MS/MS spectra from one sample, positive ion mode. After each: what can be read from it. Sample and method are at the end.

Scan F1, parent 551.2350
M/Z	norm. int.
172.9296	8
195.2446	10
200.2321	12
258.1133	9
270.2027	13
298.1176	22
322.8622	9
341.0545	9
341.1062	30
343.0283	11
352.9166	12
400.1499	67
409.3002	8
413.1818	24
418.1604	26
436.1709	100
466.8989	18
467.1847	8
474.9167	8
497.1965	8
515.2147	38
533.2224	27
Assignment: Neutral losses: H2O to 533.2224, 2 H2O to 515.2147. Retention 4.4 min.

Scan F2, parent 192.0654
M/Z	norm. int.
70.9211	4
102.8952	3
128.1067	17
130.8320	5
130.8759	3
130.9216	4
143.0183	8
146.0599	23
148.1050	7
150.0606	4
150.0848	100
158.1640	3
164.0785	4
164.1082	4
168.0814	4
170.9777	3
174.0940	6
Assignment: Ion formula probably C10H10NO3+. Some main peaks are unassigned, so the spectrum may be mixed. Retention 4.1 min.

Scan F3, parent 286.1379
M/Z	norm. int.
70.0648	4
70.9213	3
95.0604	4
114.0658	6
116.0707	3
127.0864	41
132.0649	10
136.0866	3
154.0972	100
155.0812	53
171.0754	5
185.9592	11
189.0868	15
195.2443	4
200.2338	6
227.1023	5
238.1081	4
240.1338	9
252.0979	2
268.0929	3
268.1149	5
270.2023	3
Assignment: Unknown. Retention 1.0 min.

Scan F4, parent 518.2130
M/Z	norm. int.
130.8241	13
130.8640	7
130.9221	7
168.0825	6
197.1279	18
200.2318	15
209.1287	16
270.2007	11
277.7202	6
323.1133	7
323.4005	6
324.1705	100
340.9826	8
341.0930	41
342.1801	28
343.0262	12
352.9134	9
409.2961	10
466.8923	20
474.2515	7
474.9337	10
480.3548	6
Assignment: Ion formula probably C25H32N3O9+. Retention 5.6 min.
Peak assignments: 197.1279 C10H17N2O2+; 209.1287 C11H17N2O2+; 324.1705 C19H22N3O2+; 342.1801 C19H24N3O3+

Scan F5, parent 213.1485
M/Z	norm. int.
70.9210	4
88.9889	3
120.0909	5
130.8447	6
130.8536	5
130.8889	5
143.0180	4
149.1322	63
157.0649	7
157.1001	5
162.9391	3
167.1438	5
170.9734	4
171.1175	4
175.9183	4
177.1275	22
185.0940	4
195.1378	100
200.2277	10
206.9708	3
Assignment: Ion C12H21O3+, likely [M+H]+ of C12H20O3; structure open. A better scan would help confirm this. Retention 6.4 min.
Peak assignments: 149.1322 C11H17+ (loss of CH2O2 + H2O); 177.1275 C12H17O+ (loss of 2 H2O); 195.1378 C12H19O2+ (loss of H2O)

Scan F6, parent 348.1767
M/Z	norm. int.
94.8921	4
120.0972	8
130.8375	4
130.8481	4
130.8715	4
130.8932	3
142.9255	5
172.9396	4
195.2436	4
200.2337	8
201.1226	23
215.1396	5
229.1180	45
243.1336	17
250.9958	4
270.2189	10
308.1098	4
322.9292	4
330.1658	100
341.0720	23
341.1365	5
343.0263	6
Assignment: Candidate ion formulas, none certain: C14H26N3O7+ 0.52. The first would be C14H25N3O7 as [M+H]+. If C14H26N3O7+: fragments: 330.1658 C14H24N3O6+, 243.1336 C11H19N2O4+, 229.1180 C10H17N2O4+, 201.1226 C9H17N2O3+. Neutral losses: H2O to 330.1658. Retention 3.5 min.

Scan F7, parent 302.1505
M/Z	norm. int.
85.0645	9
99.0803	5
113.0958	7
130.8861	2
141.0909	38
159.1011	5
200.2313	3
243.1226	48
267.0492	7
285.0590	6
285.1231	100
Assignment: Neutral losses: NH3 to 285.1231. Retention 5.1 min.

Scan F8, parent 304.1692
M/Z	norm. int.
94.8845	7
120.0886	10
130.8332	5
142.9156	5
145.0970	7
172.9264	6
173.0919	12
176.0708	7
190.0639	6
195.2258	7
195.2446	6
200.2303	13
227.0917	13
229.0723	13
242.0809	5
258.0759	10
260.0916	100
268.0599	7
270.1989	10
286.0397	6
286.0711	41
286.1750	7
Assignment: No confident match or formula. Retention 4.3 min.

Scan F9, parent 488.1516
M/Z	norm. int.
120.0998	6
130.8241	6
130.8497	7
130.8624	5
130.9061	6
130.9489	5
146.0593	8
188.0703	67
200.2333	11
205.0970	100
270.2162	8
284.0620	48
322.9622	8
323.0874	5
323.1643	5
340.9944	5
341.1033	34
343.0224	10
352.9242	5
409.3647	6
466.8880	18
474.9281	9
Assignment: Candidate ion formulas, none certain: C20H30N3O7S2+ 0.12. Retention 3.8 min.

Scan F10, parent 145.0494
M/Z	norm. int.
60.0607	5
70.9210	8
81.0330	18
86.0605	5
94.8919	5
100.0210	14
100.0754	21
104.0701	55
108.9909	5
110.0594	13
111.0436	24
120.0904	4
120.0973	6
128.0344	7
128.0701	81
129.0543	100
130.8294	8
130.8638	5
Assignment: Composition C6H9O4+; not identified further. Some main peaks are unassigned, so the spectrum may be mixed. Retention 1.2 min.

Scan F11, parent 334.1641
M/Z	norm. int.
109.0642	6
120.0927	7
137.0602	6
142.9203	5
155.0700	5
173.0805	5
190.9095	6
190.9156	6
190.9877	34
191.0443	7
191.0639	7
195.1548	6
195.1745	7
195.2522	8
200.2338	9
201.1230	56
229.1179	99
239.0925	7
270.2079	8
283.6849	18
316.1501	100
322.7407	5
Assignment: Unassigned. Retention 2.1 min.

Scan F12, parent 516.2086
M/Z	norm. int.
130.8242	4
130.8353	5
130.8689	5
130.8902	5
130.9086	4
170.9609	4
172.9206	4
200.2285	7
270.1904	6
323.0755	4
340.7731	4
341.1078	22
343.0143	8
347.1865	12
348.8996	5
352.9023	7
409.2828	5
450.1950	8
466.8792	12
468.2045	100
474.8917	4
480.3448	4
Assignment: Candidate ion formulas, none certain: C24H38NO7S2+ 0.14. Neutral losses: CH4S to 468.2045. Retention 5.4 min.

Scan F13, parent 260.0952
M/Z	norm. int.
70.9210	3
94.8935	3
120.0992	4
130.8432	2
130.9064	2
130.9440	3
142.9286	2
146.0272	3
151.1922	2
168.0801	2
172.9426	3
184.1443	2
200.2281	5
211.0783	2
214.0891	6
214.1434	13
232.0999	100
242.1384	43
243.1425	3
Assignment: Ion formula probably C11H18NO4S+. Class: Carboxylic acids and derivatives. Retention 6.1 min.
Peak assignments: 214.0891 C10H16NO2S+ (loss of CH2O2); 232.0999 C10H18NO3S+ (loss of CO)

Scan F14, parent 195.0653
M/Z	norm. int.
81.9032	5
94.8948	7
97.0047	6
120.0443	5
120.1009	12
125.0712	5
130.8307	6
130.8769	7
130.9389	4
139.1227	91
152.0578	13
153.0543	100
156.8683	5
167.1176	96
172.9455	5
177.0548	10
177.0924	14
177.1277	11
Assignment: Composition C10H11O4+; not identified further. A better scan would help confirm this. Some main peaks are unassigned, so the spectrum may be mixed. Retention 4.4 min.

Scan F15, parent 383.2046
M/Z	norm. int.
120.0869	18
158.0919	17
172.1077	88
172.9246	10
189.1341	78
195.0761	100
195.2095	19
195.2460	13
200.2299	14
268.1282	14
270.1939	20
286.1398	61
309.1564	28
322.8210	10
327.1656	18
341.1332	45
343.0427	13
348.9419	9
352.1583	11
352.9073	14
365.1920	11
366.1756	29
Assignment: Candidate ion formulas, none certain: C14H32N4O6P+ 0.32; C19H28N4NaO3+ 0.14. Retention 1.6 min.

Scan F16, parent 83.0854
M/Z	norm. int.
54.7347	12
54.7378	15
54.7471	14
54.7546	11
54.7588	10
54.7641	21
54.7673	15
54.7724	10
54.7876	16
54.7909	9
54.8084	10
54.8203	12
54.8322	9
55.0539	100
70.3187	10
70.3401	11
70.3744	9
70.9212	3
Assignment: Composition C6H11+; not identified further. A better scan would help confirm this. Some main peaks are unassigned, so the spectrum may be mixed. Retention 5.7 min.

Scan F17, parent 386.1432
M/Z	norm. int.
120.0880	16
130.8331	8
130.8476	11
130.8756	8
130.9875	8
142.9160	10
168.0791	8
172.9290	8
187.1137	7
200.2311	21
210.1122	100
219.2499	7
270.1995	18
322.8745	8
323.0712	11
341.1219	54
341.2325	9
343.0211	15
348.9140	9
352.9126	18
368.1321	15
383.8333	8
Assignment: Candidate ion formulas, none certain: C17H24NO9+ 0.15. Neutral losses: H2O to 368.1321, CH3NO to 341.1219, C6H8O6 to 210.1122. Retention 2.4 min.

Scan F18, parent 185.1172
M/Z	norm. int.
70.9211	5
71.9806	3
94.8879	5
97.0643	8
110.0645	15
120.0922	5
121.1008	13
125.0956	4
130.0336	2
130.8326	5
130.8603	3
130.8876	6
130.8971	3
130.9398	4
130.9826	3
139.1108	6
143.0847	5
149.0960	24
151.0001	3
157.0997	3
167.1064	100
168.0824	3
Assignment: Ion formula probably C10H17O3+. The call may need more than this one scan. Retention 5.4 min.
Peak assignments: 97.0643 C6H9O+ (loss of C4H8O2); 121.1008 C9H13+ (loss of CH2O2 + H2O); 125.0956 C8H13O+ (loss of C2H4O2); 139.1108 C9H15O+ (loss of CH2O2); 149.0960 C10H13O+ (loss of 2 H2O); 167.1064 C10H15O2+ (loss of H2O)

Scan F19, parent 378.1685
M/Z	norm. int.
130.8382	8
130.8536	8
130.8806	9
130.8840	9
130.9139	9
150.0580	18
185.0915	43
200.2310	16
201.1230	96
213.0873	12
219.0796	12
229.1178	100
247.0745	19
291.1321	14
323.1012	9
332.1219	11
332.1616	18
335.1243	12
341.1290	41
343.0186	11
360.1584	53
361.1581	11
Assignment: Ion C15H28N3O6S+, likely [M+H]+ of C15H27N3O6S; structure open. Retention 5.1 min.
Ranked candidates for C15H27N3O6S [M+H]+: 0.20 Val-Glu-Met, CSCCC(NC(=O)C(CCC(=O)O)NC(=O)C(N)C(C)C)C(=O)O; 0.08 Glu-Val-Met, CSCCC(NC(=O)C(NC(=O)C(N)CCC(=O)O)C(C)C)C(=O)O; 0.03 Asp-Leu-Met, CSCCC(NC(=O)C(CC(C)C)NC(=O)C(N)CC(=O)O)C(=O)O; 0.69 not listed
Peak assignments: 150.0580 C5H12NO2S+; 185.0915 C8H13N2O3+; 201.1230 C9H17N2O3+; 213.0873 C9H13N2O4+; 219.0796 C8H15N2O3S+; 229.1178 C10H17N2O4+; 247.0745 C9H15N2O4S+; 360.1584 C15H26N3O5S+ (loss of H2O)

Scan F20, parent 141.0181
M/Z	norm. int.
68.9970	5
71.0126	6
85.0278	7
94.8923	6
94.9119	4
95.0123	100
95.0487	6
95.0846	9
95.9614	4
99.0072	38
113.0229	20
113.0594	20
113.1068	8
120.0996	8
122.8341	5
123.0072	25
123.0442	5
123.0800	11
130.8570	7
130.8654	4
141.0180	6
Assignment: Composition C6H5O4+; not identified further. A better scan would help confirm this. Retention 3.1 min.
Ranked candidates for C6H4O4 [M+H]+: 0.07 3,5-dihydroxycyclohexa-3,5-diene-1,2-dione, O=C1C=C(O)C=C(O)C1=O; 0.06 2-(5-oxofuran-2-ylidene)acetic acid, O=C(O)C=C1C=CC(=O)O1; 0.87 not listed
Peak assignments: 68.9970 C3HO2+ (loss of C3H4O2); 71.0126 C3H3O2+ (loss of C3H2O2); 85.0278 C4H5O2+ (loss of C2O2); 95.0123 C5H3O2+ (loss of CH2O2); 99.0072 C4H3O3+ (loss of C2H2O); 113.0229 C5H5O3+ (loss of CO); 141.0180 precursor

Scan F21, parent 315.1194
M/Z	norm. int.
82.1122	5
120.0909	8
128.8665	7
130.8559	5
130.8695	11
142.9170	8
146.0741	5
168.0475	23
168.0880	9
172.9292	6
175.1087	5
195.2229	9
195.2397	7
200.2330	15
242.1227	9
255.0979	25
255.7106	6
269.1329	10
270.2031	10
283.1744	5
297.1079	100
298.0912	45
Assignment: Candidate ion formulas, none certain: C13H19N2O7+ 0.29. Neutral losses: H2O to 297.1079, C2H4O2 to 255.0979. Retention 1.4 min.

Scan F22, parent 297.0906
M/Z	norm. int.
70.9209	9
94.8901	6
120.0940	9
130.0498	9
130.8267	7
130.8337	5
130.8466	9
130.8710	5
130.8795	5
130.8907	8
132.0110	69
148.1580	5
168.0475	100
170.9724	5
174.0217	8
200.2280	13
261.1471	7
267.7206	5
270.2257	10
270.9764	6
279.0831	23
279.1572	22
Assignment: Candidate ion formulas, none certain: C13H17N2O4S+ 0.17. Neutral losses: C5H7NO3 to 168.0475. Retention 6.1 min.

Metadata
Organism or sample type: Homo sapiens
Mass spectrometer: LTQ Orbitrap
Time: 0 min
Method: positive ionization, DDA, LTQ Orbitrap
Treatment: bilberry (Vaccinium myrtillus) supplement
Material: urine
Data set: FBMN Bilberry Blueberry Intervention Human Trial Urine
Keywords: Metabolomics, Clinical trial, Human Urine, High Resolution LC-MS
Accession: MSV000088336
